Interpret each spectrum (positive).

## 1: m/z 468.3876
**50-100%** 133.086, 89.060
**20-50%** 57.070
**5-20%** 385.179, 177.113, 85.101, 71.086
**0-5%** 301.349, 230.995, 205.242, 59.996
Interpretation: [M+NH4]+ of C24H50O7; a weak lead is Hexaethylene glycol monododecyl ether, CCCCCCCCCCCCOCCOCCOCCOCCOCCOCCO or something close to it. Likely class: Organooxygen compounds. Estimated probability 0.54. Retention time: 489 s.
Peak formulas, by exact mass: 85.101 C6H13+; 71.086 C5H11+; 57.070 C4H9+
Chance of each structure for C24H50O7 [M+NH4]+: Hexaethylene glycol monododecyl ether, CCCCCCCCCCCCOCCOCCOCCOCCOCCOCCO (0.54); none of these (0.46)

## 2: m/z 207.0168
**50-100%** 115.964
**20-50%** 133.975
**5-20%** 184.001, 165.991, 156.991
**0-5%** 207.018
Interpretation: Reads as inorganic or metal-containing ion. Estimated probability 0.80. Retention time: 489 s.

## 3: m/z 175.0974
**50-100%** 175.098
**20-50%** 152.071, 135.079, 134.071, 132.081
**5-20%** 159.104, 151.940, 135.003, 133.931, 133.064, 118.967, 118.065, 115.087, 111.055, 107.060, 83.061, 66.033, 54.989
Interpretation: Composition C9H11N4+; not identified further. This scan alone may not settle the call. Retention time: 490 s.

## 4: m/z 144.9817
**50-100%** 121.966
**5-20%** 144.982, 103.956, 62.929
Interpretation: Reads as inorganic or metal-containing ion. Estimated probability 0.80. Retention time: 490 s.

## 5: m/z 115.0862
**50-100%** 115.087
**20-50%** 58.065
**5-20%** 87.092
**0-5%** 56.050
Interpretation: C5H11N2O+; most likely C5H10N2O as [M+H]+. No structure assigned. Estimated probability 0.90. Retention time: 491 s.
Peak formulas, by exact mass: 115.087 precursor; 87.092 C4H11N2+ (loss of CO); 58.065 C3H8N+ (loss of C2H3NO); 56.050 C3H6N+ (loss of C2H5NO)
Chance of each structure for C5H10N2O [M+H]+: 1,3-Dimethyl-2-imidazolidinone, CN1CCN(C)C1=O (0.34); 1-methylpiperazin-2-one, CN1CCNCC1=O (0.07); none of these (0.59)

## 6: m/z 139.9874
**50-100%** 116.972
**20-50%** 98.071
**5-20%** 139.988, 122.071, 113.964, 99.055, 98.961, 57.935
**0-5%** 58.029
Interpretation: Reads as inorganic or metal-containing ion. This scan alone may not settle the call. Estimated probability 0.78. Retention time: 491 s.

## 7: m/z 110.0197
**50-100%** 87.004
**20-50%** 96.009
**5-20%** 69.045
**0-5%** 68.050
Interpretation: Likely magnesium adduct ion: MgC2H4N3O+. This scan alone may not settle the call. Estimated probability 0.90. Retention time: 491 s.

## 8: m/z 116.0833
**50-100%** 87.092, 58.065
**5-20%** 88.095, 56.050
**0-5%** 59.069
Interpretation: Fragments with one fitting formula: 58.065 C3H8N+, 56.050 C3H6N+. Retention time: 492 s.

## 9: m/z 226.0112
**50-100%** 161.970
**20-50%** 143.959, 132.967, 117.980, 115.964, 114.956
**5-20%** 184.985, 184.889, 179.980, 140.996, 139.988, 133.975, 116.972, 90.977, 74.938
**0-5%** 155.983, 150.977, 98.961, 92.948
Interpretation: Reads as inorganic or metal-containing ion. Estimated probability 0.80. Retention time: 493 s.

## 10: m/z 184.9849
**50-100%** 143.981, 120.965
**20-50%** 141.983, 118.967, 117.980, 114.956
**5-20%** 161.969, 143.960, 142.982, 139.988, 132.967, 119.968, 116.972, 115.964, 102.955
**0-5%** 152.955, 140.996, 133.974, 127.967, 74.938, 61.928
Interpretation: Reads as inorganic or metal-containing ion. Estimated probability 0.80. Retention time: 493 s.

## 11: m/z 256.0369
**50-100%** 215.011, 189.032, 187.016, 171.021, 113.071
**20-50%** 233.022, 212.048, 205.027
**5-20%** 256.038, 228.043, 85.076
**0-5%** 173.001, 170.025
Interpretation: Neutral losses: CO2 to 212.048. Fragments with one fitting formula: 113.071 C5H9N2O+. Retention time: 494 s.

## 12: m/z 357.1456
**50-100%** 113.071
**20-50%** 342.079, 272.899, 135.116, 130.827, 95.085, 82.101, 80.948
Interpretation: Fragments with one fitting formula: 135.116 C10H15+, 113.071 C5H9N2O+, 95.085 C7H11+. Retention time: 494 s.

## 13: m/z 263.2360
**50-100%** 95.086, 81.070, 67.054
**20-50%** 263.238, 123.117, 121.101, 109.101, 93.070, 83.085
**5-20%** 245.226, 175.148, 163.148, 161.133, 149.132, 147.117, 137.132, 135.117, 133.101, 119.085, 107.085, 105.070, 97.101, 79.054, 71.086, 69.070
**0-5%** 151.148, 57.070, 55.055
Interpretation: Composition C18H31O+; not identified further. Likely class: Fatty Acyls. Estimated probability 1.00. Retention time: 495 s.
Peak formulas, by exact mass: 263.238 precursor; 245.226 C18H29+ (loss of H2O); 175.148 C13H19+ (loss of C5H12O); 163.148 C12H19+; 161.133 C12H17+; 151.148 C11H19+; 149.132 C11H17+; 147.117 C11H15+; 137.132 C10H17+; 135.117 C10H15+; 133.101 C10H13+; 123.117 C9H15+; 121.101 C9H13+; 119.085 C9H11+; 109.101 C8H13+; 107.085 C8H11+; 105.070 C8H9+; 97.101 C7H13+; 95.086 C7H11+; 93.070 C7H9+; 83.085 C6H11+; 81.070 C6H9+; 79.054 C6H7+; 71.086 C5H11+; 69.070 C5H9+; 67.054 C5H7+; 55.055 C4H7+

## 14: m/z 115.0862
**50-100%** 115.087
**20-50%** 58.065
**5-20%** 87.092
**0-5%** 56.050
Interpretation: Tentatively 1,3-Dimethyl-2-imidazolidinone, CN1CCN(C)C1=O (C5H10N2O, [M+H]+). Estimated probability 0.68. Retention time: 496 s.
Peak formulas, by exact mass: 115.087 precursor; 87.092 C4H11N2+ (loss of CO); 58.065 C3H8N+ (loss of C2H3NO); 56.050 C3H6N+ (loss of C2H5NO)
Chance of each structure for C5H10N2O [M+H]+: 1,3-Dimethyl-2-imidazolidinone, CN1CCN(C)C1=O (0.68); 1-methylpiperazin-2-one, CN1CCNCC1=O (0.07); none of these (0.25)

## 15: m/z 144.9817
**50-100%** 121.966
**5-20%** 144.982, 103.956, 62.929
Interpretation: Reads as inorganic or metal-containing ion. Estimated probability 0.80. Retention time: 497 s.

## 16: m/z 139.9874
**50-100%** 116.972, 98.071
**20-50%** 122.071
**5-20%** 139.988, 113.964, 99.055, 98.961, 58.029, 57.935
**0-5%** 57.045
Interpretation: Reads as inorganic or metal-containing ion. This scan alone may not settle the call. Estimated probability 0.78. Retention time: 497 s.

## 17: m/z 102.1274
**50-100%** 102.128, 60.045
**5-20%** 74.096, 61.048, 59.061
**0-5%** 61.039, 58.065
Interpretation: Composition C6H16N+; not identified further. Some main peaks are unassigned, so the spectrum may be mixed. Retention time: 497 s.

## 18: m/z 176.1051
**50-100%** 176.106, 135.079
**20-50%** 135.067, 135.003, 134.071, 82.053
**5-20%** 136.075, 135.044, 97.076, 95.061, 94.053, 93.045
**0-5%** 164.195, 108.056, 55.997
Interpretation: Fragments with one fitting formula: 135.067 C6H7N4+, 134.071 C7H8N3+, 97.076 C5H9N2+. Retention time: 498 s.

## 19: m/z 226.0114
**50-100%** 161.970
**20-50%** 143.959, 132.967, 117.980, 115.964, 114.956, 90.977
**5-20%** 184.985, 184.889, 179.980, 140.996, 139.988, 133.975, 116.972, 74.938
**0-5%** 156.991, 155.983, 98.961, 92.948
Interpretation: Reads as inorganic or metal-containing ion. Estimated probability 0.80. Retention time: 499 s.

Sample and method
Species: Pan troglodytes
Acquired on: Q Exactive
Study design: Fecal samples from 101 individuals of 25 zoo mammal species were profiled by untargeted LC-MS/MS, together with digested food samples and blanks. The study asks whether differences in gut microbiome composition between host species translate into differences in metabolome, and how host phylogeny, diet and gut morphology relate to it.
Extract: 50% methanol
Material: feces
Method: LC-MS/MS, Q Exactive, DDA
Project: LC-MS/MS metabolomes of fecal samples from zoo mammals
